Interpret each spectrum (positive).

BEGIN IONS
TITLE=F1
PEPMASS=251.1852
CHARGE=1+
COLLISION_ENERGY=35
57.0337 146 C3H5O+ loss of C9H22O4
59.0495 999 C3H7O+ loss of C9H20O4
59.7780 52
62.4751 56
63.4341 50
71.4825 47
94.2745 50
112.3103 54
152.2789 53
156.4399 46
END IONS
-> Tentative composition C12H27O5+. Estimated probability 0.81. Retention time: 3.8 min.
Structure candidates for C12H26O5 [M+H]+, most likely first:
Tetrapropylene glycol, CC(O)COC(C)COC(C)COC(C)CO (0.40)
CC(O)COC(C)COCC(C)OCC(C)O (0.16)
CCC(O)OC(C)COCC(C)OC(O)CC (0.05)
other (0.39)

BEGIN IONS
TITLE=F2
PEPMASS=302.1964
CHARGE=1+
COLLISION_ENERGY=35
62.0605 70 C2H8NO+
67.0547 21
81.0704 162 C6H9+
84.0813 94 C5H10N+
95.0861 27
102.0920 999 C5H12NO+
123.1174 243 C9H15+ loss of C6H13NO5
128.1076 46 C7H14NO+ loss of C8H14O4
302.1975 529 precursor
END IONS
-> Tentatively CC1(C)CC(OC(=O)CCC(=O)O)CC(C)(C)N1CCO (C15H27NO5, [M+H]+). Estimated probability 0.65. Retention time: 3.8 min.
Structure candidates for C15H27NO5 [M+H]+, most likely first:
CC1(C)CC(OC(=O)CCC(=O)O)CC(C)(C)N1CCO (0.65)
CC1(C)CC(O)CC(C)(C)N1CCOC(=O)CCC(=O)O (0.05)
CCON1C(C)(C)CC(OC(=O)CCC(=O)O)CC1(C)C (0.04)
CC(O)N1C(C)(C)CC(OC(=O)CCC(=O)O)CC1(C)C (0.03)
other (0.23)

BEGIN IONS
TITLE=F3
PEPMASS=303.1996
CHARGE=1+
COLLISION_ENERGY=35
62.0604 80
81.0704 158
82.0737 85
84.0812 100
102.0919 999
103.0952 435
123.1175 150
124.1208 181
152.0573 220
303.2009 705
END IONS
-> Tentatively CC1(C)CC(OC(=O)CCC(=O)O)CC(C)(C)N1CCO (C15H27NO5, [M+H]+). The selected precursor is its M+1 isotope peak. Estimated probability 0.59. Retention time: 3.8 min.

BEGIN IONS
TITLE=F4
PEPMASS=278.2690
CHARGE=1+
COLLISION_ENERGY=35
57.0703 406 C4H9+
59.0495 999 C3H7O+
71.0860 307 C5H11+
85.1017 250 C6H13+ loss of C9H23NO3
103.0759 748 C5H11O2+ loss of C10H25NO
121.0863 150 C5H13O3+ loss of C10H23N
149.0234 42
182.0483 36
219.0574 86
245.7448 42
END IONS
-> Tentatively 1-[2-(2-methoxyethoxy)ethoxy]decane, CCCCCCCCCCOCCOCCOC or a related isomer (C15H32O3, [M+NH4]+). Likely class: Organooxygen compounds. Estimated probability 0.52. Retention time: 3.8 min.
Structure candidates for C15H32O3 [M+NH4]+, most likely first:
1-[2-(2-methoxyethoxy)ethoxy]decane, CCCCCCCCCCOCCOCCOC (0.52)
2-(1-decoxypropan-2-yloxy)ethanol, CCCCCCCCCCOCC(C)OCCO (0.04)
other (0.44)

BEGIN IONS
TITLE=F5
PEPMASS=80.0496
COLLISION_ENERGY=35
53.0389 97 C4H5+ loss of HCN
59.8432 18
66.8369 18
80.0499 999 precursor
END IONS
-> Composition C5H6N+; not identified further. A better scan would help confirm this. Estimated probability 0.98. Retention time: 3.8 min.

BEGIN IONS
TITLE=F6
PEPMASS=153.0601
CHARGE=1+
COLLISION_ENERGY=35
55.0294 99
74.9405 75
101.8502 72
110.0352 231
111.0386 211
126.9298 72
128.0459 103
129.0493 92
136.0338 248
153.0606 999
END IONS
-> Composition C5H6N5O+; not identified further. The selected precursor is its M+1 isotope peak. Retention time: 3.8 min.

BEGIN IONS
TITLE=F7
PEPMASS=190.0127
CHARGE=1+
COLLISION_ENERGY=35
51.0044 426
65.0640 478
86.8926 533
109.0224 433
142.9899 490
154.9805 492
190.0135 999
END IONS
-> Composition C5H5KN5O+; not identified further. This ion alone may not settle the call. Some main peaks are unassigned, so the spectrum may be mixed. Retention time: 3.8 min.

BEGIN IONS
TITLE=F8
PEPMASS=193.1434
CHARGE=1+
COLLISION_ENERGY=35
57.0339 50 C3H5O+ loss of C6H16O3
59.0496 999 C3H7O+ loss of C6H14O3
77.0602 58 C3H9O2+ loss of C6H12O2
102.0919 51
133.9713 64
135.0307 103
139.0708 59
152.0574 501
153.0409 146
191.1707 52
END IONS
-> C9H21O4+; most likely C9H20O4 as [M+H]+. No structure assigned. Likely class: Organooxygen compounds. Estimated probability 0.82. Retention time: 3.9 min.
Structure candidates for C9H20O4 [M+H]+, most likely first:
2-[2-(2-hydroxypropoxy)propoxy]propan-1-ol, CC(O)COC(C)COC(C)CO (0.09)
1-[2-(2-hydroxypropoxy)propoxy]propan-2-ol, CC(O)COCC(C)OCC(C)O (0.04)
other (0.87)

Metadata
Species: Vibrio cholerae
MS platform: Thermo Fusion Orbitrap
Strain: N16961 background
Material: bacterial cells
Method: hilic pos
Sample: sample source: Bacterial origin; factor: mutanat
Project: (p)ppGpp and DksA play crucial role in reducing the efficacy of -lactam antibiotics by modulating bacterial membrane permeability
